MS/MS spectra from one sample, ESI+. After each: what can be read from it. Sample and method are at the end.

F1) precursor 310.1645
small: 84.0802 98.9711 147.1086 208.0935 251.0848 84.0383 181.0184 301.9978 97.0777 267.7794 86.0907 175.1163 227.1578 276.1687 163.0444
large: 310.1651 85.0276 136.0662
Tentative composition C16H24NO5+. This scan alone may not settle the call. Some main peaks are unassigned, so the spectrum may be mixed. It comes off at 3.6 min.

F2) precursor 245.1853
small: 85.0264 199.1754 177.0025 165.0888 98.9734 152.1390 209.0788 85.0648 [C5H9O+] 203.9660 204.0448 146.1101 87.1062 133.1050 141.0039 176.1167
large: 245.1859 [precursor] 86.0951 [C5H12N+] 187.0942
C12H25N2O3+; most likely C12H24N2O3 as [M+H]+. No structure assigned. Class: Carboxylic acids and derivatives. It comes off at 3.7 min.
Structure candidates for C12H24N2O3 [M+H]+, most likely first: H-Leu-Ile-OH, CCC(C)C(NC(=O)C(N)CC(C)C)C(=O)O, p=0.06 | Leucylleucine, CC(C)CC(N)C(=O)NC(CC(C)C)C(=O)O, p=0.05 | other, p=0.89

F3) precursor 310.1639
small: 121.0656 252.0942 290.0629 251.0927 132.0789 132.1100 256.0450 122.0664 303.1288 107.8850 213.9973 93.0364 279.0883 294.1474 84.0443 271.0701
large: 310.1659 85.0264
Fragments with one fitting formula: 84.0443 C4H6NO+. Formula: undetermined. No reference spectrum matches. It comes off at 3.7 min.

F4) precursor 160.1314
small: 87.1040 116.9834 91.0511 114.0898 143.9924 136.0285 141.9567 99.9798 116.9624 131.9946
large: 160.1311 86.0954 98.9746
The ion is C8H18NO2+. It comes off at 3.7 min.

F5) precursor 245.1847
small: 132.1023 87.0968 199.1796 [C11H23N2O+ (loss of CH2O2)] 98.9736
large: 86.0956 [C5H12N+] 245.1843 [precursor]
C12H25N2O3+; most likely C12H24N2O3 as [M+H]+. No structure assigned. Class: Carboxylic acids and derivatives. This scan alone may not settle the call. It comes off at 3.7 min.

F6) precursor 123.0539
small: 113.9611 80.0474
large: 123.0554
Tentative composition C6H7N2O+. This scan alone may not settle the call. It comes off at 3.7 min.

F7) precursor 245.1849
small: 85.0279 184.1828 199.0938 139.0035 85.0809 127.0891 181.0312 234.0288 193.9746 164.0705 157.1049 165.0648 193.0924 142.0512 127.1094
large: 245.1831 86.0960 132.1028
C12H25N2O3+; most likely C12H24N2O3 as [M+H]+. No structure assigned. It comes off at 3.7 min.

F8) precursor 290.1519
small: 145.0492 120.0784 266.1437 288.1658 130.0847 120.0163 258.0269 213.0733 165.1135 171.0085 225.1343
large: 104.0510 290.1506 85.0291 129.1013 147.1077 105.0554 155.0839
Fragments with one fitting formula: 85.0291 C4H5O2+. Formula: undetermined. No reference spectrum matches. It comes off at 3.7 min.

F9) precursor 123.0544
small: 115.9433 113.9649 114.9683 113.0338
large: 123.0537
Tentative composition C6H7N2O+. This scan alone may not settle the call. It comes off at 3.8 min.

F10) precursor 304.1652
small: 146.0600 [C9H8NO+] 85.0275 [C4H5O2+] 170.0620 144.0795 [C10H10N+] 171.1092 86.0961 [C5H12N+] 287.1406 133.0116 163.1197 145.0845 [C7H13O3+] 174.1388 120.0789 [C8H10N+]
large: 304.1641 [precursor] 302.1956 188.0704 [C11H10NO2+] 205.0963 [C11H13N2O2+ (loss of C5H9NO)] 159.0874 206.0995
Tentative composition C16H22N3O3+. Class: Carboxylic acids and derivatives. It comes off at 3.8 min.

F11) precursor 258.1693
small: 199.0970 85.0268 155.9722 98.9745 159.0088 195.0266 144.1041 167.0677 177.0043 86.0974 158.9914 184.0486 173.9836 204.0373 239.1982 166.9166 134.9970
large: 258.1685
The ion is C13H24NO4+. It comes off at 3.8 min.

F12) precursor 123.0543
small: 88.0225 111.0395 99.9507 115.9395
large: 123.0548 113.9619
Tentative composition C6H7N2O+. This scan alone may not settle the call. It comes off at 3.8 min.

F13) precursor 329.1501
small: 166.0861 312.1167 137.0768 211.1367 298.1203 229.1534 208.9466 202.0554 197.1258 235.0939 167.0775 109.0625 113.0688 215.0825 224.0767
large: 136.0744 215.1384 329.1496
Tentatively Tyr-Phe, NC(Cc1ccc(O)cc1)C(=O)NC(Cc1ccccc1)C(=O)O or a related isomer (C18H20N2O4, [M+H]+). It comes off at 3.8 min.

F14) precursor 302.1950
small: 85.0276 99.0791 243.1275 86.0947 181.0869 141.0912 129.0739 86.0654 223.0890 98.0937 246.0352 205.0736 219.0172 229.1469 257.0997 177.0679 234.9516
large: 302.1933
Tentative composition C15H28NO5+. It comes off at 3.8 min.

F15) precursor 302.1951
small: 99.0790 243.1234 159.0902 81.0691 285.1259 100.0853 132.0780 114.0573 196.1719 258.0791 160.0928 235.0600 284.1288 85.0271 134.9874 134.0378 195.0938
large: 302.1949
Tentative composition C15H28NO5+. This scan alone may not settle the call. It comes off at 3.9 min.

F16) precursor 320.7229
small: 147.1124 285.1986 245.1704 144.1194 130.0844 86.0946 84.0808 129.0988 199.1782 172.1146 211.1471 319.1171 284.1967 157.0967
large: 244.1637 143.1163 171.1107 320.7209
Fragments with one fitting formula: 86.0946 C5H12N+, 84.0808 C5H10N+. Formula: undetermined. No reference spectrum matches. It comes off at 3.9 min.

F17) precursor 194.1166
small: 171.0440 121.0205 85.0284 [C4H5O2+] 120.0027 86.0649 135.0735 173.0282 131.0022 85.0089 152.9668 177.0746 147.1179 171.9800 104.0590 110.9744 107.9563
large: 120.0804 [C8H10N+ (loss of C3H6O2)] 194.1145 [precursor]
C11H16NO2+; most likely C11H15NO2 as [M+H]+. No structure assigned. It comes off at 4.0 min.
Structure candidates for C11H15NO2 [M+H]+, most likely first: Ethyl L-phenylalanate, CCOC(=O)C(N)Cc1ccccc1, p=0.06 | COCCc1ccc(NC(C)=O)cc1 (in silico), p=0.04 | other, p=0.90

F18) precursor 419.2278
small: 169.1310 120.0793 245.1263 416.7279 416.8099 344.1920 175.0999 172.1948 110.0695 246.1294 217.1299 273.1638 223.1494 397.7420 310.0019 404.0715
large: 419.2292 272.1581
Tentative composition C21H31N4O5+. It comes off at 4.0 min.

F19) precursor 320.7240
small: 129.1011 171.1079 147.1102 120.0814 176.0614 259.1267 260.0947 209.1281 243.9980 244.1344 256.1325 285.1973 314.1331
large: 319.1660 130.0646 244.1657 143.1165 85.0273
Formula: undetermined. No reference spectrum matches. It comes off at 4.0 min.

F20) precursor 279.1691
small: 166.0819 209.1612 120.0775 158.9990 154.0311 188.0647 244.1588 221.0157 242.1316 167.0415 201.9807 260.1227 208.0906 176.9898 232.0586
large: 86.0961 [C5H12N+] 279.1725 139.1096 [C9H15O+]
C15H23N2O3+; most likely C15H22N2O3 as [M+H]+. No structure assigned. It comes off at 4.0 min.
Structure candidates for C15H22N2O3 [M+H]+, most likely first: H-Leu-Phe-OH, CC(C)CC(N)C(=O)NC(Cc1ccccc1)C(=O)O, p=0.14 | H-Ile-Phe, CCC(C)C(N)C(=O)NC(Cc1ccccc1)C(=O)O, p=0.03 | tolycaine, CCN(CC)CC(=O)Nc1c(C)cccc1C(=O)OC, p=0.03 | other, p=0.80

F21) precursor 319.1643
small: 176.0691 [C10H10NO2+] 85.0271 [C4H5O2+] 260.0910 [C14H14NO4+ (loss of C3H9N)] 131.0674 144.1004 [C7H14NO2+] 261.0938 120.0853 300.1608 86.0966 84.0432 129.0644 191.0208 110.8711
large: 319.1643 [precursor] 130.0643 [C9H8N+]
[M+H]+ of C17H22N2O4; best candidate, uncertain: C[N+](C)(C)CC(CC(=O)[O-])OC(=O)Cc1c[nH]c2ccccc12. Class: Indoles and derivatives. It comes off at 4.0 min.
Structure candidates for C17H22N2O4 [M+H]+, most likely first: C[N+](C)(C)CC(CC(=O)[O-])OC(=O)Cc1c[nH]c2ccccc12, p=0.62 | other, p=0.38

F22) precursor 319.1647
small: 85.0272 [C4H5O2+] 260.0915 [C14H14NO4+ (loss of C3H9N)] 176.0713 261.0956 131.0683 144.0986 308.0156 116.0705 [C5H10NO2+] 158.0540 120.0817 309.6630 172.0431 171.1095 165.0981 84.0426 86.0920
large: 319.1648 [precursor] 130.0637 [C9H8N+]
[M+H]+ of C17H22N2O4; best candidate, uncertain: C[N+](C)(C)CC(CC(=O)[O-])OC(=O)Cc1c[nH]c2ccccc12. Class: Indoles and derivatives. It comes off at 4.0 min.
Structure candidates for C17H22N2O4 [M+H]+, most likely first: C[N+](C)(C)CC(CC(=O)[O-])OC(=O)Cc1c[nH]c2ccccc12, p=0.62 | other, p=0.38

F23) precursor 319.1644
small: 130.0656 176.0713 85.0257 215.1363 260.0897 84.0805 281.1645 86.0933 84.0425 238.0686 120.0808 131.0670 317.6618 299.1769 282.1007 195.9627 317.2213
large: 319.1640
C17H23N2O4+; most likely C17H22N2O4 as [M+H]+. No structure assigned. It comes off at 4.0 min.

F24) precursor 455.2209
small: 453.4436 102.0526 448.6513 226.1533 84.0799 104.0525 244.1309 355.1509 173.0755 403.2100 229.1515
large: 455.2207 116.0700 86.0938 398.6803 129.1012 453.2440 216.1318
Fragments with one fitting formula: 116.0700 C5H10NO2+, 84.0799 C5H10N+. Formula: undetermined. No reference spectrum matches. It comes off at 4.1 min.

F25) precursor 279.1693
small: 86.0947 [C5H12N+] 132.1012 [C6H14NO2+] 121.0834 233.1644 166.0854 103.0522
large: 120.0793 [C8H10N+] 279.1692 [precursor]
Tentatively H-Phe-Leu-OH, CC(C)CC(NC(=O)C(N)Cc1ccccc1)C(=O)O or a related isomer (C15H22N2O3, [M+H]+). Class: Carboxylic acids and derivatives. It comes off at 4.1 min.

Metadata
Organism: Mus musculus
Instrument: maXis
Data set: CalTech murine model autism study
Tags: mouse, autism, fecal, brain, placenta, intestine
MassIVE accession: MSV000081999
